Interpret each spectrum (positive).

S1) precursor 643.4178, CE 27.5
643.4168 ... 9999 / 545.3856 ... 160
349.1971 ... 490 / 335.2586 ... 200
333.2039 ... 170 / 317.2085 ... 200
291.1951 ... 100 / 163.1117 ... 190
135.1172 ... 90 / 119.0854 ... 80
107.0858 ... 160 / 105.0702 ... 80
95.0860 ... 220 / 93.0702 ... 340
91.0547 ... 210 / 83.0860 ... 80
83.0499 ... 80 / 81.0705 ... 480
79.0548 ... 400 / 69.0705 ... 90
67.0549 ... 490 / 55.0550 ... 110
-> Ion formula probably C36H60NaO8+.
Peaks: 643.4168: precursor | 545.3856: C33H53O6+ | 335.2586: C21H35O3+ | 333.2039: C18H30NaO4+ | 317.2085: C18H30NaO3+ | 291.1951: C18H27O3+ | 163.1117: C11H15O+ | 135.1172: C10H15+ | 119.0854: C9H11+ | 107.0858: C8H11+ | 105.0702: C8H9+ | 95.0860: C7H11+ | 93.0702: C7H9+ | 91.0547: C7H7+ | 83.0860: C6H11+ | 83.0499: C5H7O+ | 81.0705: C6H9+ | 79.0548: C6H7+ | 69.0705: C5H9+ | 67.0549: C5H7+ | 55.0550: C4H7+

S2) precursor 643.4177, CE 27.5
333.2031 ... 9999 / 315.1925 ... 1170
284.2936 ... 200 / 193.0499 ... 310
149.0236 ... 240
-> Ion formula probably C36H60NaO8+.
Peaks: 333.2031: C18H30NaO4+ | 315.1925: C18H28NaO3+

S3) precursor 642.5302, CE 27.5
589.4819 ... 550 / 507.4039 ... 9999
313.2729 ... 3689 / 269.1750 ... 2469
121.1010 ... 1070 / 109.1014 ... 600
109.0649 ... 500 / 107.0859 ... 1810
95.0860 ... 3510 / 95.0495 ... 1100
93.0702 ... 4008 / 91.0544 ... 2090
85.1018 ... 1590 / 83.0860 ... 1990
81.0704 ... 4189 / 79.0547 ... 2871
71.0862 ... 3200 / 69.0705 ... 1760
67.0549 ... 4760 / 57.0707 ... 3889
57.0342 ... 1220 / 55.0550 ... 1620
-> Ranked ion formulas (unconfirmed): C37H72NO7+ 0.77. Assuming C37H72NO7+: fragments: 589.4819 C37H65O5+, 313.2729 C19H37O3+, 269.1750 C15H25O4+, 121.1010 C9H13+, 109.1014 C8H13+, 109.0649 C7H9O+, 107.0859 C8H11+, 95.0860 C7H11+, 95.0495 C6H7O+, 93.0702 C7H9+, 91.0544 C7H7+, 85.1018 C6H13+, 83.0860 C6H11+, 81.0704 C6H9+, 79.0547 C6H7+, 71.0862 C5H11+, 69.0705 C5H9+, 67.0549 C5H7+, 57.0707 C4H9+, 57.0342 C3H5O+, 55.0550 C4H7+.

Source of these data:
Study organism: Cycas revoluta
Acquired on: Q Exactive
Title: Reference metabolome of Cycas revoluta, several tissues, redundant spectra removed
